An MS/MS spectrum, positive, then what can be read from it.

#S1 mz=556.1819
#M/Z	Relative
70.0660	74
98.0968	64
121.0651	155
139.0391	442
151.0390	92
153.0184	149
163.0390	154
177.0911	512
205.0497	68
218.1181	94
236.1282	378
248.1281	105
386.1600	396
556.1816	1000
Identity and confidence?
Tentative composition C28H30NO11+. Estimated probability 0.81. Collision energy 27.5.
Peak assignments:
70.0660 = C4H8N+
98.0968 = C6H12N+
121.0651 = C8H9O+
139.0391 = C7H7O3+
151.0390 = C8H7O3+
153.0184 = C7H5O4+
163.0390 = C9H7O3+
177.0911 = C11H13O2+
205.0497 = C11H9O4+
218.1181 = C13H16NO2+
236.1282 = C13H18NO3+
248.1281 = C14H18NO3+
386.1600 = C21H24NO6+
556.1816 = C28H30NO11+ (precursor)

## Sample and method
Species named by the depositors: Calliandra haematocephala
MS platform: Q Exactive
Title: Reference metabolome of Calliandra haematocephala, several tissues, redundant spectra removed
